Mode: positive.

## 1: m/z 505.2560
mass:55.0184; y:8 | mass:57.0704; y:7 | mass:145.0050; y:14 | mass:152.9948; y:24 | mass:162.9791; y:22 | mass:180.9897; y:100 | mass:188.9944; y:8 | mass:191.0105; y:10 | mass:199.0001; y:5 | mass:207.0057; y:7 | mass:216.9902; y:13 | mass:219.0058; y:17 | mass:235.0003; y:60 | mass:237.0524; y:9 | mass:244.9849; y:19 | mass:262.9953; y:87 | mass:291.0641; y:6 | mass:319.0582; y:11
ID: Tentative formulas, best first: C24H42O9P+, score 0.73; C26H42KO7+, score 0.10. The first would be C24H41O9P as [M+H]+. If C24H42O9P+: peaks explained: 319.0582 C12H16O8P+, 262.9953 C8H8O8P+, 244.9849 C8H6O7P+, 237.0524 C8H14O6P+, 235.0003 C7H8O7P+, 219.0058 C7H8O6P+, 216.9902 C7H6O6P+, 207.0057 C6H8O6P+, 199.0001 C4H8O7P+, 191.0105 C6H8O5P+, 188.9944 C6H6O5P+, 180.9897 C4H6O6P+, 162.9791 C4H4O5P+, 152.9948 C3H6O5P+, 145.0050 C5H6O3P+, 57.0704 C4H9+, 55.0184 C3H3O+. RT = 389 s

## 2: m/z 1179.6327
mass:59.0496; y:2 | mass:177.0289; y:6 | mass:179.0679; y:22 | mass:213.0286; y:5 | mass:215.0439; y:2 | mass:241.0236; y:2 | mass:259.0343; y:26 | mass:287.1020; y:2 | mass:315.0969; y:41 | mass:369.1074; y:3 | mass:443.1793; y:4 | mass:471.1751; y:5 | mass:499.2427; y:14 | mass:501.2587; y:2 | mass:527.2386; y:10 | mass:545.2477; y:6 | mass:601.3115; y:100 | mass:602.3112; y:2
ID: Best ion formula, uncertain: C56H102NaO20P2+. This ion alone may not settle the call. Much of the strong signal is not assigned to this ion. RT = 389 s

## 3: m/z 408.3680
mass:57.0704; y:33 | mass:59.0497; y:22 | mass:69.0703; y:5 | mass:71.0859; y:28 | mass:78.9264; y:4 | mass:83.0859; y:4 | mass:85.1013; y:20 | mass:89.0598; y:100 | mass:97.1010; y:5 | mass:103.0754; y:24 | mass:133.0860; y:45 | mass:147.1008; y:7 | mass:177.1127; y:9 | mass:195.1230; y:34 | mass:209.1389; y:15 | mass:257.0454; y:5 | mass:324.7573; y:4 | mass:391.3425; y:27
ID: Tentatively 2-[2-[2-(2-tetradecoxyethoxy)ethoxy]ethoxy]ethanol, CCCCCCCCCCCCCCOCCOCCOCCOCCO or a related isomer (C22H46O5, [M+NH4]+). Class: Organooxygen compounds. Estimated probability 0.67. RT = 390 s.
Assigned peaks: 57.0704 C4H9+; 59.0497 C3H7O+; 69.0703 C5H9+; 71.0859 C5H11+; 85.1013 C6H13+; 97.1010 C7H13+; 103.0754 C5H11O2+; 147.1008 C7H15O3+; 195.1230 C8H19O5+; 209.1389 C9H21O5+; 391.3425 C22H47O5+ (loss of NH3)
Chance of each structure for C22H46O5 [M+NH4]+: 2-[2-[2-(2-tetradecoxyethoxy)ethoxy]ethoxy]ethanol, CCCCCCCCCCCCCCOCCOCCOCCOCCO 0.67; not listed 0.33

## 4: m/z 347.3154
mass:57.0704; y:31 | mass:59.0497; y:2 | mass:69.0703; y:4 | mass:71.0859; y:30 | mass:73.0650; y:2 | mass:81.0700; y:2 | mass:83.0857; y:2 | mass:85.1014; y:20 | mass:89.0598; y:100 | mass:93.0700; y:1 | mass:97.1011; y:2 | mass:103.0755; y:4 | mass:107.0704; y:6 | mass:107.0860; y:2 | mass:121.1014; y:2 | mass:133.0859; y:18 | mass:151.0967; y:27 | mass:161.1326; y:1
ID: [M+H]+ of C20H42O4; probably 2-[2-(2-tetradecoxyethoxy)ethoxy]ethanol, CCCCCCCCCCCCCCOCCOCCOCCO or a near isomer. Class: Organooxygen compounds. Estimated probability 0.71. RT = 390 s.
Assigned peaks: 57.0704 C4H9+; 69.0703 C5H9+; 71.0859 C5H11+; 85.1014 C6H13+; 107.0704 C4H11O3+; 151.0967 C6H15O4+
Chance of each structure for C20H42O4 [M+H]+: 2-[2-(2-tetradecoxyethoxy)ethoxy]ethanol, CCCCCCCCCCCCCCOCCOCCOCCO 0.71; not listed 0.29

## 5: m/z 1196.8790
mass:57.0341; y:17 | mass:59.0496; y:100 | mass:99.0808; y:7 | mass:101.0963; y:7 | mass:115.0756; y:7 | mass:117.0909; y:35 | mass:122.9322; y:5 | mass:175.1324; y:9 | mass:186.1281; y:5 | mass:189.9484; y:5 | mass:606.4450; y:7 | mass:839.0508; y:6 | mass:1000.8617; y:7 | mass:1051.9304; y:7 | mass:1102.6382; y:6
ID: [M+NH4]+ of C60H122O21; best candidate, uncertain: CC(O)COC(C)COC(C)COC(C)COC(C)COC(C)COC(C)COC(C)COC(C)COC(C)COC(C)COC(C)COC(C)COC(C)COC(C)COC(C)COC(C)COC(C)COC(C)COC(C)CO. Class: Organooxygen compounds. Estimated probability 0.51. RT = 391 s.
Assigned peaks: 57.0341 C3H5O+; 59.0496 C3H7O+; 99.0808 C6H11O+; 101.0963 C6H13O+; 115.0756 C6H11O2+; 117.0909 C6H13O2+; 175.1324 C9H19O3+; 186.1281 C13H16N+
Chance of each structure for C60H122O21 [M+NH4]+: CC(O)COC(C)COC(C)COC(C)COC(C)COC(C)COC(C)COC(C)COC(C)COC(C)COC(C)COC(C)COC(C)COC(C)COC(C)COC(C)COC(C)COC(C)COC(C)COC(C)CO 0.51; not listed 0.49

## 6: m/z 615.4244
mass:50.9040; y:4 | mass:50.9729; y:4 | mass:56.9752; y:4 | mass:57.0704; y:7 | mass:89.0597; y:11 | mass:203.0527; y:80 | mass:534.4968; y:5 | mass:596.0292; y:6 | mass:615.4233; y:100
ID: Fragments with one fitting formula: 89.0597 C4H9O2+, 57.0704 C4H9+. RT = 392 s

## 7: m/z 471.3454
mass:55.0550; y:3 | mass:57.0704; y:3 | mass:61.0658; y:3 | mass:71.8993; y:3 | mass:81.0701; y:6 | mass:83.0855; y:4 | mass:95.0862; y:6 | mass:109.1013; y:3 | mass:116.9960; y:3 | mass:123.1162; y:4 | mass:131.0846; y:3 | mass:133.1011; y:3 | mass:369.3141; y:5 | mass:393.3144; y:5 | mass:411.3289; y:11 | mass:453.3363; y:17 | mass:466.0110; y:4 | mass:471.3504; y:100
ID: Fragments with one fitting formula: 133.1011 C10H13+, 109.1013 C8H13+, 83.0855 C6H11+, 81.0701 C6H9+, 57.0704 C4H9+. RT = 393 s

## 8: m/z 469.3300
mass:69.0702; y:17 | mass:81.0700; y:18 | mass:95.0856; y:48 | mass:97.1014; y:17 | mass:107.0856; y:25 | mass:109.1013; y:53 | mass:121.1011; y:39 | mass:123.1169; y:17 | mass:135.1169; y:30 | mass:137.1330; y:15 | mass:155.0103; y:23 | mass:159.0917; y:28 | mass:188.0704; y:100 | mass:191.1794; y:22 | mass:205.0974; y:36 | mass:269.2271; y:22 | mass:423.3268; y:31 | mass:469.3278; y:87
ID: Tentative formulas, best first: C22H49N2O6S+, score 0.71. The first would be C22H48N2O6S as [M+H]+. If C22H49N2O6S+: fragment formulas: 423.3268 C21H47N2O4S+, 191.1794 C14H23+, 159.0917 C10H11N2+, 137.1330 C10H17+, 135.1169 C10H15+, 123.1169 C9H15+, 121.1011 C9H13+, 109.1013 C8H13+, 107.0856 C8H11+, 97.1014 C7H13+, 95.0856 C7H11+, 81.0700 C6H9+, 69.0702 C5H9+. RT = 394 s

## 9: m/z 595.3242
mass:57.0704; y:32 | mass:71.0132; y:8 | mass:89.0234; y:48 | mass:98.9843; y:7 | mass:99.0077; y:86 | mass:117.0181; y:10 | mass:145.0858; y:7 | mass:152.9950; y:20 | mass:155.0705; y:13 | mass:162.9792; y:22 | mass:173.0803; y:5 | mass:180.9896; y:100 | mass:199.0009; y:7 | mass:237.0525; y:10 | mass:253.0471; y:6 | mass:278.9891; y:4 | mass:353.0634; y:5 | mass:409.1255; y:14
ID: Best ion formula, uncertain: C28H52O11P+. Estimated probability 0.65. RT = 394 s.
Assigned peaks: 57.0704 C4H9+; 71.0132 C3H3O2+; 89.0234 C3H5O3+; 98.9843 H4O4P+; 99.0077 C4H3O3+; 117.0181 C4H5O4+; 145.0858 C7H13O3+; 152.9950 C3H6O5P+; 155.0705 C8H11O3+; 162.9792 C4H4O5P+; 173.0803 C8H13O4+; 180.9896 C4H6O6P+; 199.0009 C4H8O7P+; 237.0525 C8H14O6P+; 253.0471 C8H14O7P+; 353.0634 C12H18O10P+; 409.1255 C16H26O10P+

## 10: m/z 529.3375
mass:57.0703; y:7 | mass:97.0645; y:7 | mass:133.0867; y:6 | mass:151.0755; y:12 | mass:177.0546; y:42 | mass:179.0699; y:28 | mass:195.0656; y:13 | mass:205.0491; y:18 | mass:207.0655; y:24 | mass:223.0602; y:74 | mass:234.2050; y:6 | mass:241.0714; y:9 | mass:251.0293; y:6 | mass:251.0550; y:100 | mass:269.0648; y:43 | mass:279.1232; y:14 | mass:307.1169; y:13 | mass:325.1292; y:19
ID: Best ion formula, uncertain: C28H49O9+. This ion alone may not settle the call. Estimated probability 0.76. RT = 397 s.
Assigned peaks: 57.0703 C4H9+; 97.0645 C6H9O+; 133.0867 C6H13O3+; 151.0755 C9H11O2+; 177.0546 C10H9O3+; 179.0699 C10H11O3+; 195.0656 C10H11O4+; 205.0491 C11H9O4+; 207.0655 C11H11O4+; 223.0602 C11H11O5+; 241.0714 C11H13O6+; 251.0550 C12H11O6+; 269.0648 C12H13O7+; 279.1232 C15H19O5+

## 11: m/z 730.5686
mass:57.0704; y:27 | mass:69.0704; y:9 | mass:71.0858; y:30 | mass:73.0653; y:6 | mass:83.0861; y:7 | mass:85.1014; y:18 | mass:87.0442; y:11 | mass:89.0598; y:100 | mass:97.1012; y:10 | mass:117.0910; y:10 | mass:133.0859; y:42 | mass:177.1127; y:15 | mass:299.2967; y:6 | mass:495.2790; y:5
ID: Tentatively CCCCCCCCCCCCCCCOCCOCCOCCOCCOCCOCCOCCOCCOCCOCCOCCO or a related isomer (C37H76O12, [M+NH4]+). Class: Organooxygen compounds. Estimated probability 0.53. RT = 398 s.
Assigned peaks: 57.0704 C4H9+; 69.0704 C5H9+; 71.0858 C5H11+; 73.0653 C4H9O+; 83.0861 C6H11+; 85.1014 C6H13+; 87.0442 C4H7O2+; 89.0598 C4H9O2+; 97.1012 C7H13+; 117.0910 C6H13O2+; 133.0859 C6H13O3+; 177.1127 C8H17O4+
Chance of each structure for C37H76O12 [M+NH4]+: CCCCCCCCCCCCCCCOCCOCCOCCOCCOCCOCCOCCOCCOCCOCCOCCO 0.53; not listed 0.47

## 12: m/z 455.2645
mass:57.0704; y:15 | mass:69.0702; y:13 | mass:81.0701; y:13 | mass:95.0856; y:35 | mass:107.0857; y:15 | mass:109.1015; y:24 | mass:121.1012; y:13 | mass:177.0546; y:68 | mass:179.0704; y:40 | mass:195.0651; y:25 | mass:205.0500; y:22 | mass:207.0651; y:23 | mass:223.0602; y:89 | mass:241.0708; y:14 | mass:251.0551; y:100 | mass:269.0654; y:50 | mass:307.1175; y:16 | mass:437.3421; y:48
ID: Best ion formula, uncertain: C24H39O8+. Estimated probability 0.50. RT = 398 s.
Assigned peaks: 57.0704 C4H9+; 69.0702 C5H9+; 81.0701 C6H9+; 95.0856 C7H11+; 107.0857 C8H11+; 109.1015 C8H13+; 121.1012 C9H13+; 177.0546 C10H9O3+; 179.0704 C10H11O3+; 195.0651 C10H11O4+; 205.0500 C11H9O4+; 207.0651 C11H11O4+; 223.0602 C11H11O5+; 241.0708 C11H13O6+; 269.0654 C12H13O7+

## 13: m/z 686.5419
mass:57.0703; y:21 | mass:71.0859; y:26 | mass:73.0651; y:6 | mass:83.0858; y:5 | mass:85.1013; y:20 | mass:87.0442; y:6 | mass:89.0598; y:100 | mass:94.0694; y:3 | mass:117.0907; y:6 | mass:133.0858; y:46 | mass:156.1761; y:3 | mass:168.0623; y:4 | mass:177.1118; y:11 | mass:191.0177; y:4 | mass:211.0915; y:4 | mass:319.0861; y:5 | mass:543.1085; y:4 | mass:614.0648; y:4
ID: Tentatively CCCCCCCCCCCCCCCOCCOCCOCCOCCOCCOCCOCCOCCOCCOCCO or a related isomer (C35H72O11, [M+NH4]+). Class: Organooxygen compounds. Estimated probability 0.52. RT = 399 s.
Assigned peaks: 57.0703 C4H9+; 71.0859 C5H11+; 73.0651 C4H9O+; 83.0858 C6H11+; 85.1013 C6H13+; 87.0442 C4H7O2+; 89.0598 C4H9O2+; 117.0907 C6H13O2+; 133.0858 C6H13O3+; 177.1118 C8H17O4+
Chance of each structure for C35H72O11 [M+NH4]+: CCCCCCCCCCCCCCCOCCOCCOCCOCCOCCOCCOCCOCCOCCOCCO 0.40; not listed 0.60

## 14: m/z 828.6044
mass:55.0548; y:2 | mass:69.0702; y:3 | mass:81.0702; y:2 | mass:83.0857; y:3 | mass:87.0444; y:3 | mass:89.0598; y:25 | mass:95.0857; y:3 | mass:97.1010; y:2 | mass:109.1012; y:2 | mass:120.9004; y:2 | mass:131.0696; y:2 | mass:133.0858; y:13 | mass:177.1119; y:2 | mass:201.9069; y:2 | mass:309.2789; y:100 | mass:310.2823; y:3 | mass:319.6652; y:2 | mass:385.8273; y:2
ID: Tentatively CCCCCCCCC=CCCCCCCCC(=O)OCCOCCOCCOCCOCCOCCOCCOCCOCCOCCOCCOCCO or a related isomer (C42H82O14, [M+NH4]+). Estimated probability 0.68. RT = 399 s.
Assigned peaks: 89.0598 C4H9O2+; 133.0858 C6H13O3+; 309.2789 C20H37O2+
Chance of each structure for C42H82O14 [M+NH4]+: CCCCCCCCC=CCCCCCCCC(=O)OCCOCCOCCOCCOCCOCCOCCOCCOCCOCCOCCOCCO 0.68; not listed 0.32

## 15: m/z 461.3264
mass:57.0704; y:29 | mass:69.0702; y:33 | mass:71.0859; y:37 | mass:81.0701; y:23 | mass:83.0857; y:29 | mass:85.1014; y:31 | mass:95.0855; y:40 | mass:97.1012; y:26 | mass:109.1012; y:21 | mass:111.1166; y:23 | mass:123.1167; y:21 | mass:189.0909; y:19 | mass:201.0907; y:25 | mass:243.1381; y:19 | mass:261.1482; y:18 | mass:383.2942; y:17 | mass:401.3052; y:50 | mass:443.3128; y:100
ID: Composition C28H45O5+; not identified further. Estimated probability 0.99. RT = 400 s.
Assigned peaks: 57.0704 C4H9+; 69.0702 C5H9+; 71.0859 C5H11+; 81.0701 C6H9+; 83.0857 C6H11+; 85.1014 C6H13+; 95.0855 C7H11+; 97.1012 C7H13+; 109.1012 C8H13+; 111.1166 C8H15+; 123.1167 C9H15+; 189.0909 C12H13O2+; 201.0907 C13H13O2+; 243.1381 C16H19O2+; 261.1482 C16H21O3+; 383.2942 C26H39O2+ (loss of C2H6O3); 401.3052 C26H41O3+ (loss of C2H4O2)

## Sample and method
Source: Homo sapiens
Acquired on: Q Exactive
Study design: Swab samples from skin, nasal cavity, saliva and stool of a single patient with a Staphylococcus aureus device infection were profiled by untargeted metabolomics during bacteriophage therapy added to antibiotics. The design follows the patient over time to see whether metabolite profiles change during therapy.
Material: feces swab
Treatment: bacteriophage therapy with antibiotics
Method: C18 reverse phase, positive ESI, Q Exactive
Time: day 9
Extract: ethanol-water (9:1)
Clinical group: Staphylococcus aureus device infection
Data set: Bacteriophage
Tags: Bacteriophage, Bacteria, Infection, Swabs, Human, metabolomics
